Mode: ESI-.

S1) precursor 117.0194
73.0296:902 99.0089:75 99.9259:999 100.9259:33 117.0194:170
Likely Succinic acid, O=C(O)CCC(=O)O (C4H6O4, [M-H]-). RT = 306 s CE 57.

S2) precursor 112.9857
68.9958:999[CF3-] 112.9853:45[C2F3O2- precursor]
[M-H]- of C2HF3O2; best candidate, uncertain: Trifluoroacetic acid, O=C(O)C(F)(F)F. Class: Carboxylic acids and derivatives. This scan alone may not settle the call. Confidence 0.63. RT = 304 s CE 57.
Chance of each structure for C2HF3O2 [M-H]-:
- Trifluoroacetic acid, O=C(O)C(F)(F)F: 63%
- 2,2-difluoro-2-hydroxyacetyl fluoride, O=C(F)C(O)(F)F: 4%
- something else: 33%

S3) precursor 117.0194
73.0295:999[C3H5O2-] 99.0087:101[C4H3O3-] 99.9259:775 100.9258:54 117.0193:180[C4H5O4- precursor]
Likely Succinic acid, O=C(O)CCC(=O)O (C4H6O4, [M-H]-). Confidence 0.75. RT = 326 s CE 57.
Chance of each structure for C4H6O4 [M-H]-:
- Succinic acid, O=C(O)CCC(=O)O: 75%
- something else: 25%

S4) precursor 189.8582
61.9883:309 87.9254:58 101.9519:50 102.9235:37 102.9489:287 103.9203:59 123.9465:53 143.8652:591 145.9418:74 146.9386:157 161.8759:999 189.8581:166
Likely inorganic or metal-containing ion. Confidence 0.80. RT = 304 s CE 57.

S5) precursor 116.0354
70.0300:59[C3H4NO-] 72.0455:410[C3H6NO-] 73.0295:928[C3H5O2-] 88.0406:45[C3H6NO2-] 89.0146:114 92.8987:42 98.0248:577[C4H4NO2-] 99.0088:157[C4H3O3-] 99.9258:999 112.8806:39 116.0353:253[C4H6NO3- precursor]
Composition C4H6NO3-; not identified further. Confidence 1.00. RT = 329 s CE 57.

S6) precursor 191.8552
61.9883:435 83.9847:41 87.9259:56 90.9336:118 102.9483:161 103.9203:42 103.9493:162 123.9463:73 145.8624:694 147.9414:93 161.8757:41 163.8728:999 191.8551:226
Likely inorganic or metal-containing ion. Confidence 0.80. RT = 310 s CE 57.

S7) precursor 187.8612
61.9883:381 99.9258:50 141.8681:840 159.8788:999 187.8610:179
Likely inorganic or metal-containing ion. Confidence 0.80. RT = 311 s CE 57.

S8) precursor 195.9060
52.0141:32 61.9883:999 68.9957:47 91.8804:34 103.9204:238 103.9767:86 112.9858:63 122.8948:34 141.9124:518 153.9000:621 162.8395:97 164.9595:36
Likely inorganic or metal-containing ion. Confidence 0.80. RT = 311 s CE 57.

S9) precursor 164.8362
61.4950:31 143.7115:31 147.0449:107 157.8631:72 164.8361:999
Likely inorganic or metal-containing ion. This scan alone may not settle the call. Confidence 0.78. RT = 326 s CE 57.

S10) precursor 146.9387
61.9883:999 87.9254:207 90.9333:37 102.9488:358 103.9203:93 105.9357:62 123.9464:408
Likely inorganic or metal-containing ion. Confidence 0.80. RT = 313 s CE 57.

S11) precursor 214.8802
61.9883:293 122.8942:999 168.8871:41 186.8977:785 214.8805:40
Likely inorganic or metal-containing ion. Confidence 0.80. RT = 304 s CE 57.

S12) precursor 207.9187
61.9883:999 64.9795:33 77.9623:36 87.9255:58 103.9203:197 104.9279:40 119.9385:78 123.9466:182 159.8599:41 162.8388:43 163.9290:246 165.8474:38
Likely inorganic or metal-containing ion. Confidence 0.80. RT = 317 s CE 57.

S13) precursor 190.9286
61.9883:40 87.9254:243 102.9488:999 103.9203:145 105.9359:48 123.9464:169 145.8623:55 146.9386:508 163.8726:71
Likely inorganic or metal-containing ion. Confidence 0.80. RT = 303 s CE 57.

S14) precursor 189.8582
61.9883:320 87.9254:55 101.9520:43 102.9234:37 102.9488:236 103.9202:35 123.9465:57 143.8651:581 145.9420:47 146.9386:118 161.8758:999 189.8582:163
Likely inorganic or metal-containing ion. Confidence 0.80. RT = 325 s CE 57.

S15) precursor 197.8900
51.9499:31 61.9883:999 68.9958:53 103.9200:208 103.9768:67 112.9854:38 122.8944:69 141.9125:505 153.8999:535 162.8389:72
Likely inorganic or metal-containing ion. Confidence 0.80. RT = 317 s CE 57.

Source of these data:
Organism listed for the study: Eggerthella lenta
Mass spectrometer: Thermo Q Exactive HF hybrid Orbitrap
Run details: time: 44; time point: TP3; arg group: HR; material: Bacterial culture supernatant; strain: c; chromatography: HILIC; ACQUITY UPLC BEH Amide (150 x 2.1mm,1.7um)
Data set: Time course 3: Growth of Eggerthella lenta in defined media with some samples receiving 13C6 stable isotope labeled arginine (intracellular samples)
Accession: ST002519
